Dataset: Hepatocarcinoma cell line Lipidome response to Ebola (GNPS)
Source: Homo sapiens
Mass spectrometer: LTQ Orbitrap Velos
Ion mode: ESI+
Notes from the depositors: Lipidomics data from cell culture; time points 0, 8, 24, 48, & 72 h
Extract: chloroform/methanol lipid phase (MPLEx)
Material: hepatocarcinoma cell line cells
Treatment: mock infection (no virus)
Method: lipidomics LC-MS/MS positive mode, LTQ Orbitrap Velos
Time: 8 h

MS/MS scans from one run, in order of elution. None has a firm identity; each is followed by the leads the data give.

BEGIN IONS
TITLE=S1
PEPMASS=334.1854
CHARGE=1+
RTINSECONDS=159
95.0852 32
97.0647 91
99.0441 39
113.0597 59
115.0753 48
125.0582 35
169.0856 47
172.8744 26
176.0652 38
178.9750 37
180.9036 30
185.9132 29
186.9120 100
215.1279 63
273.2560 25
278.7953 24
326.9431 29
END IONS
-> Fragments with one fitting formula: 115.0753 C6H11O2+, 113.0597 C6H9O2+, 99.0441 C5H7O2+, 97.0647 C6H9O+, 95.0852 C7H11+.

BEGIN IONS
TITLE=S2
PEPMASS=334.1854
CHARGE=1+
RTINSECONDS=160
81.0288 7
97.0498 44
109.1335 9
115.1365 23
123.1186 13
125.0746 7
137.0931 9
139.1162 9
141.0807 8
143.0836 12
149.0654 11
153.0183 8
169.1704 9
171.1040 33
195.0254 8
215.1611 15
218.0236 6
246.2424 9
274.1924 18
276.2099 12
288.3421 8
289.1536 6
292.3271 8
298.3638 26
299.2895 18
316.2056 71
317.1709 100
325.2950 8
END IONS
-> Fragments with one fitting formula: 169.1704 C10H21N2+.

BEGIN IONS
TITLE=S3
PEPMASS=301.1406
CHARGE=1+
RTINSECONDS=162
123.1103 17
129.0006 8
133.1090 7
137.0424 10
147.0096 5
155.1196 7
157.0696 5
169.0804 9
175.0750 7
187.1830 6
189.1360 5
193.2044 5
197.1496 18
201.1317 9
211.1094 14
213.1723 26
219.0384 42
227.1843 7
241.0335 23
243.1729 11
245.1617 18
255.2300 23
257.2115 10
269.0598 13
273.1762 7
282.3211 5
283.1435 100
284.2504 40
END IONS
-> Best ion formula, uncertain: C16H22NaO4+. This scan alone may not settle the call. Some main peaks are unassigned, so the spectrum may be mixed.

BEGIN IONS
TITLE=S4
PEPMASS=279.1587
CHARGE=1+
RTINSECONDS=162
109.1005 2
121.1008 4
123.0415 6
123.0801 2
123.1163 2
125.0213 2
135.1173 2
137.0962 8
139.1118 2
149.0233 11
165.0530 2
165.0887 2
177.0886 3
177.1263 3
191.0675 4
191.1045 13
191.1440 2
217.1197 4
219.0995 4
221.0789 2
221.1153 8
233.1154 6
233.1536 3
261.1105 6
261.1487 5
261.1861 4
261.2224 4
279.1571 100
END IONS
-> Mass differences fit H2O to 261.1487, CH2O2 to 233.1536. The ion is C16H23O4+. This scan alone may not settle the call.

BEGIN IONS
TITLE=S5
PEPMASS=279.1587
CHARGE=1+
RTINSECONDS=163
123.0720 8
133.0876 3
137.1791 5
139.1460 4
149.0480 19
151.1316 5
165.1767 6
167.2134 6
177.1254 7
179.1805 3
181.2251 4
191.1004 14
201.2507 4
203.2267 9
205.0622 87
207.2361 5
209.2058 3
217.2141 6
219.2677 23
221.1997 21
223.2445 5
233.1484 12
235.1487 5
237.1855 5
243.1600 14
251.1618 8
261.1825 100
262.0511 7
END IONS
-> The ion is C16H23O4+. This scan alone may not settle the call. Some main peaks are unassigned, so the spectrum may be mixed.

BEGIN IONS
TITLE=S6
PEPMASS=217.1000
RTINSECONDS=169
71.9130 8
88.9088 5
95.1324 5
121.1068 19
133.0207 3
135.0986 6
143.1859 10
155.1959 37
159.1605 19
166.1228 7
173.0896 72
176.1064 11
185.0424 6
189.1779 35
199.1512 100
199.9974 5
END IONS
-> No confident match or formula.

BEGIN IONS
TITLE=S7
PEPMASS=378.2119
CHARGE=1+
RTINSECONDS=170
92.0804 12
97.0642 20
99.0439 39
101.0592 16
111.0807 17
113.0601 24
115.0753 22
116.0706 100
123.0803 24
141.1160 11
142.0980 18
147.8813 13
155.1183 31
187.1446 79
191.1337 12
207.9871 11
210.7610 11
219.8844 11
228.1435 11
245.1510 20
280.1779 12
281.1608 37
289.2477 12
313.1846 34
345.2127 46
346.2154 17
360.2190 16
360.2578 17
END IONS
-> Best ion formula, uncertain: C17H32NO8+. This ion alone may not settle the call.

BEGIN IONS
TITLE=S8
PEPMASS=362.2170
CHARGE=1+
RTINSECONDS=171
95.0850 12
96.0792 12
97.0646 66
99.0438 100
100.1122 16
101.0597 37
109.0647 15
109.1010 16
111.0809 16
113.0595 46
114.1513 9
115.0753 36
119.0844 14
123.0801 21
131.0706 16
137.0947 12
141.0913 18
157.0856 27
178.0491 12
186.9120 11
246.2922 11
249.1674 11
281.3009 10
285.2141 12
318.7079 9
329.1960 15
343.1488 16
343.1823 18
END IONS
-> Likely formula C17H28O7 ([M+NH4]+, ion C17H32NO7+). Estimated probability 0.77.

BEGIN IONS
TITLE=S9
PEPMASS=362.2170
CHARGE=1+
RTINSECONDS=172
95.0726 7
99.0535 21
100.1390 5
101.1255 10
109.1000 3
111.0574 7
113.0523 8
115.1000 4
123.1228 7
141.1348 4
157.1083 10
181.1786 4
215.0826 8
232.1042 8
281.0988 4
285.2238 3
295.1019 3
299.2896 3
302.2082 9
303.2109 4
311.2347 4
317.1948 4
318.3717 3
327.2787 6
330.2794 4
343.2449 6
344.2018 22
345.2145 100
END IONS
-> The ion is C17H32NO7+. This scan alone may not settle the call. Estimated probability 0.95.

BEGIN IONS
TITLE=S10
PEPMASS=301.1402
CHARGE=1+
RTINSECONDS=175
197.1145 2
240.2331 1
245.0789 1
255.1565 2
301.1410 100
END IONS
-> Mass differences fit C4H8 to 245.0789. Best ion formula, uncertain: C16H22NaO4+.

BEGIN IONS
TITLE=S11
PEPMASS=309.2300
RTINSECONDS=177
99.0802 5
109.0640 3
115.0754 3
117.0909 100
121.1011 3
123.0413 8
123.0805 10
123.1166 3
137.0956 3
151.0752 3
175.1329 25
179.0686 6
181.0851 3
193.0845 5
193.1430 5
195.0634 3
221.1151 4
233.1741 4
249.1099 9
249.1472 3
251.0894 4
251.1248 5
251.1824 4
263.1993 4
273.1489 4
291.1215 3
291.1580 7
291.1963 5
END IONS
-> Fragments with one fitting formula: 117.0909 C6H13O2+.

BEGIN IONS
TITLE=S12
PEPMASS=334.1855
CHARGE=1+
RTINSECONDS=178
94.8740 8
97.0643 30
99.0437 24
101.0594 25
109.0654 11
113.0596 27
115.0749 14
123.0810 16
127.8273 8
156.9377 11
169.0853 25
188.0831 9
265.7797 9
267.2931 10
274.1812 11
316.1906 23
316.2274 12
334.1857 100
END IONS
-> Best ion formula, uncertain: C15H28NO7+. This scan alone may not settle the call. Estimated probability 0.76.

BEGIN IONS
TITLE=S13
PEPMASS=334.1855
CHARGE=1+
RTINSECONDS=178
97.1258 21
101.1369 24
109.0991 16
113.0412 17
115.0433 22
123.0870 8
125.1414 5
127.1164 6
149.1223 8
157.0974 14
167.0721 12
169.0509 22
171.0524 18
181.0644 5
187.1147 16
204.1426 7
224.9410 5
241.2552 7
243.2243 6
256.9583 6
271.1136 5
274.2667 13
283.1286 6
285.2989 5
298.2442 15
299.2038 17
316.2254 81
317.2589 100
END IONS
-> Best ion formula, uncertain: C15H28NO7+. This scan alone may not settle the call. Some main peaks are unassigned, so the spectrum may be mixed.

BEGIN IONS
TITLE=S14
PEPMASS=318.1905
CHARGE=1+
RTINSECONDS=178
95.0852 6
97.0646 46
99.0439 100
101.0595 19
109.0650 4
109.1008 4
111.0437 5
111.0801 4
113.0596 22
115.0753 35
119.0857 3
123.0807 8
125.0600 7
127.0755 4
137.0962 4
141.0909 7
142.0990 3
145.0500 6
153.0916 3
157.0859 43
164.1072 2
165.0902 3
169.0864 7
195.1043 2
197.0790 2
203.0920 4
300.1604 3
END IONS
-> Likely formula C15H24O6 ([M+NH4]+, ion C15H28NO6+). Estimated probability 0.87.
Candidates for C15H24O6 [M+NH4]+, with the chance of each: CC=COC1C(C2COC(C)(C)O2)OC2OC(C)(C)OC21 11%; not listed 89%

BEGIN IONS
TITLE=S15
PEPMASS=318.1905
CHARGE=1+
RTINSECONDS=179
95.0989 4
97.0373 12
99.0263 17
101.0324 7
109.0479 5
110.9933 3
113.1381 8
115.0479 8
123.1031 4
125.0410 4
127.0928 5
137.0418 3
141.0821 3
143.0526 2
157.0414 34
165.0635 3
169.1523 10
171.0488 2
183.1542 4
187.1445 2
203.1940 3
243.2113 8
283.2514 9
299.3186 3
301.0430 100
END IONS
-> The ion is C15H28NO6+. This scan alone may not settle the call. Some main peaks are unassigned, so the spectrum may be mixed.
